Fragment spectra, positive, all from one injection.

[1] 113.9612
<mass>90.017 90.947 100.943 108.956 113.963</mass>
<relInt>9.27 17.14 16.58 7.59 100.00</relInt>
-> Likely inorganic or metal-containing ion. This scan alone may not settle the call. tR 2.1 min.

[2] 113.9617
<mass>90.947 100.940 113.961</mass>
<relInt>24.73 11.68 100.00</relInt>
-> Likely inorganic or metal-containing ion. This scan alone may not settle the call. tR 2.4 min.

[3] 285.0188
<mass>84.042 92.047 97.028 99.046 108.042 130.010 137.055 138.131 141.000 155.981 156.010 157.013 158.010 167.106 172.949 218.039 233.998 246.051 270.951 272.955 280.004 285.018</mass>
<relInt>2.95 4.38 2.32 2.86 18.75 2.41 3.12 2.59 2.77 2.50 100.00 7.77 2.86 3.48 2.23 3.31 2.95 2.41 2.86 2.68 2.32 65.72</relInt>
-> [M+H]+ of C10H9ClN4O2S; best candidate, uncertain: Sulfachloropyridazine, Nc1ccc(S(=O)(=O)Nc2ccc(Cl)nn2)cc1. tR 2.3 min.
Possible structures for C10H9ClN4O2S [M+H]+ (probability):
Sulfachloropyridazine, Nc1ccc(S(=O)(=O)Nc2ccc(Cl)nn2)cc1 (0.62)
something else (0.38)

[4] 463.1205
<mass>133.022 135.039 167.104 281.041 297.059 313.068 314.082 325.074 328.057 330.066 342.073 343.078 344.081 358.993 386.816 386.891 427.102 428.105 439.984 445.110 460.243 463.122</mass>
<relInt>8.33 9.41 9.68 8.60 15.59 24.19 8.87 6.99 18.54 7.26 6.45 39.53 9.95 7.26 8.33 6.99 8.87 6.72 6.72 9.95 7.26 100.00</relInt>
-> Ion formula C22H23O11+; adduct and structure open. This scan alone may not settle the call. tR 2.5 min.

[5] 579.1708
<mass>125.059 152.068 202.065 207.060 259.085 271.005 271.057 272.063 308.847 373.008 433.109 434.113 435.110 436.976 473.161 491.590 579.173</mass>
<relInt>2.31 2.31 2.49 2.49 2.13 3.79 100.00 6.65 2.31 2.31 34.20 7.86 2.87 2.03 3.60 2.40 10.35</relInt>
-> Tentatively Isorhoifolin, CC1OC(OCC2OC(Oc3cc(O)c4c(=O)cc(-c5ccc(O)cc5)oc4c3)C(O)C(O)C2O)C(O)C(O)C1O or a related isomer (C27H30O14, [M+H]+). tR 2.7 min.
Annotated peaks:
579.173: precursor
433.109: C21H21O10+
271.057: C15H11O5+
Possible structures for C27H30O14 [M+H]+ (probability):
Isorhoifolin, CC1OC(OCC2OC(Oc3cc(O)c4c(=O)cc(-c5ccc(O)cc5)oc4c3)C(O)C(O)C2O)C(O)C(O)C1O (0.66)
something else (0.34)

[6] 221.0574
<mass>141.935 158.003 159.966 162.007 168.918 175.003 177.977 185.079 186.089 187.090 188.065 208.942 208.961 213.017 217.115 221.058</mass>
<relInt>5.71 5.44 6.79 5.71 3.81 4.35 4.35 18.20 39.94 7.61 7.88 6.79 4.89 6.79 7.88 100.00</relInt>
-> Ion formula C10H10ClN4+; adduct and structure open. This scan alone may not settle the call. tR 1.3 min.

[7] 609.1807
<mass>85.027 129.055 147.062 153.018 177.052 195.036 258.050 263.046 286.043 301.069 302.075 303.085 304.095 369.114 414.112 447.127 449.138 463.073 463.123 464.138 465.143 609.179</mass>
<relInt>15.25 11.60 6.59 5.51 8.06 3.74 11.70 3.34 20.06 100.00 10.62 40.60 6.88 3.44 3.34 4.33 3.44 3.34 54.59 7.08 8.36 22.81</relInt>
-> Tentatively Diosmin, COc1ccc(-c2cc(=O)c3c(O)cc(OC4OC(COC5OC(C)C(O)C(O)C5O)C(O)C(O)C4O)cc3o2)cc1O or a related isomer (C28H32O15, [M+H]+). Class: Flavonoids. tR 2.8 min.
Annotated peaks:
609.179: precursor
463.123: C22H23O11+
447.127: C22H23O10+
303.085: C16H15O6+
301.069: C16H13O6+
153.018: C7H5O4+
129.055: C6H9O3+
85.027: C4H5O2+
Possible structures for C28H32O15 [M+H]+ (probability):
Diosmin, COc1ccc(-c2cc(=O)c3c(O)cc(OC4OC(COC5OC(C)C(O)C(O)C5O)C(O)C(O)C4O)cc3o2)cc1O (0.67)
Diosmetin-7-O-neohesperidoside, COc1ccc(-c2cc(=O)c3c(O)cc(OC4OC(CO)C(O)C(O)C4OC4OC(C)C(O)C(O)C4O)cc3o2)cc1O (0.04)
something else (0.29)

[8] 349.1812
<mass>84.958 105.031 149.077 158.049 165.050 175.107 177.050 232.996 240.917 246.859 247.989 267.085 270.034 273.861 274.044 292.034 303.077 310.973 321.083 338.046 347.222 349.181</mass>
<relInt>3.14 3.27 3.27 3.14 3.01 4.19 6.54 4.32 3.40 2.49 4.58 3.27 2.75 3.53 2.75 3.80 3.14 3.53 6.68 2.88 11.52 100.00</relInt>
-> Ion formula probably C14H30NaO8+. This ion alone may not settle the call. tR 1.7 min.

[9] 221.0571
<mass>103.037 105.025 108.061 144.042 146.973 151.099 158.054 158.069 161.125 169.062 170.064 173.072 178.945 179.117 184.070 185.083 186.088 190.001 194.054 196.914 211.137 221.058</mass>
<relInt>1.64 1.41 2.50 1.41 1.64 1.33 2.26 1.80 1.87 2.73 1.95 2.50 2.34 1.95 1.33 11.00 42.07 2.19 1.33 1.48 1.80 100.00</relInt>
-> Likely formula C10H9ClN4 ([M+H]+, ion C10H10ClN4+). This scan alone may not settle the call. tR 1.3 min.
Annotated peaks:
221.058: precursor
185.083: C10H9N4+ loss of HCl

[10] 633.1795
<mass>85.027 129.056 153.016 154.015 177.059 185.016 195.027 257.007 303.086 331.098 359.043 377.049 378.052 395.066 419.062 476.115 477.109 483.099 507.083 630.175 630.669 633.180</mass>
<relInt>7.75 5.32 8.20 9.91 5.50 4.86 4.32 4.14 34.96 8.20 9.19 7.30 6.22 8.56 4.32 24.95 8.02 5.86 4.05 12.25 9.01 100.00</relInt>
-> Ion formula probably C28H34NaO15+. tR 2.8 min.
Annotated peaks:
633.180: precursor
419.062: C19H15O11+
303.086: C16H15O6+
153.016: C5H6NaO4+
85.027: C4H5O2+
Possible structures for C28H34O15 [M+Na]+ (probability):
Hesperidin, COc1ccc(C2CC(=O)c3c(O)cc(OC4OC(COC5OC(C)C(O)C(O)C5O)C(O)C(O)C4O)cc3O2)cc1O (0.11)
COc1cc(C2CC(=O)c3c(O)cc(OC4OC(CO)C(O)C(O)C4OC4OC(C)C(O)C(O)C4O)cc3O2)ccc1O (0.04)
Neohesperidin, COc1ccc(C2CC(=O)c3c(O)cc(OC4OC(CO)C(O)C(O)C4OC4OC(C)C(O)C(O)C4O)cc3O2)cc1O (0.03)
something else (0.82)

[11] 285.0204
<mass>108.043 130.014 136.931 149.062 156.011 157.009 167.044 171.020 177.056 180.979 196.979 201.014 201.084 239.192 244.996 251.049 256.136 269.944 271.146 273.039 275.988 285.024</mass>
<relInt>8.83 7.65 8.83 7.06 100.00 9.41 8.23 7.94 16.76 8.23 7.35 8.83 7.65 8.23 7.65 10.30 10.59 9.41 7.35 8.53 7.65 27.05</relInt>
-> [M+H]+ of C10H9ClN4O2S; best candidate, uncertain: Sulfaclozine, Nc1ccc(S(=O)(=O)Nc2cncc(Cl)n2)cc1. Class: Benzene and substituted derivatives. tR 2.3 min.
Annotated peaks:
171.020: C8H8ClO2+
156.011: C6H6NO2S+
Possible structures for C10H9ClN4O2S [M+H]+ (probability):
Sulfaclozine, Nc1ccc(S(=O)(=O)Nc2cncc(Cl)n2)cc1 (0.58)
Sulfachloropyridazine, Nc1ccc(S(=O)(=O)Nc2ccc(Cl)nn2)cc1 (0.35)
something else (0.07)

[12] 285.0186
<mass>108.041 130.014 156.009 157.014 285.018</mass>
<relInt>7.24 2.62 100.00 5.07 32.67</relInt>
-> Likely Sulfachloropyridazine, Nc1ccc(S(=O)(=O)Nc2ccc(Cl)nn2)cc1 (C10H9ClN4O2S, [M+H]+). tR 2.3 min.
Possible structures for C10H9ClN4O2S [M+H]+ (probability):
Sulfachloropyridazine, Nc1ccc(S(=O)(=O)Nc2ccc(Cl)nn2)cc1 (0.89)
Sulfaclozine, Nc1ccc(S(=O)(=O)Nc2cncc(Cl)n2)cc1 (0.04)
something else (0.07)

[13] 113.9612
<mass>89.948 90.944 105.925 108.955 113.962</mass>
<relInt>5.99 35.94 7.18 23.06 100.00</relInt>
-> Likely inorganic or metal-containing ion. This scan alone may not settle the call. tR 2.1 min.

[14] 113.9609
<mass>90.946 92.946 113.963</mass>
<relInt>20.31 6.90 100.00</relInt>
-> Likely inorganic or metal-containing ion. tR 1.9 min.

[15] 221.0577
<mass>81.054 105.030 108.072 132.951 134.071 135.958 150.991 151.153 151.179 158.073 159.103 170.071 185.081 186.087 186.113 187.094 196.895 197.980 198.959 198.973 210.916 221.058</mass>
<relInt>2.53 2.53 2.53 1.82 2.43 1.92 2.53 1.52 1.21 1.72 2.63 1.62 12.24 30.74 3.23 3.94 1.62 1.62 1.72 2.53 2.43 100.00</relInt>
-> Ion formula C10H10ClN4+; adduct and structure open. This scan alone may not settle the call. tR 1.3 min.

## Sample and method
Source: Citrus sinensis
Acquired on: maXis 4G
Sample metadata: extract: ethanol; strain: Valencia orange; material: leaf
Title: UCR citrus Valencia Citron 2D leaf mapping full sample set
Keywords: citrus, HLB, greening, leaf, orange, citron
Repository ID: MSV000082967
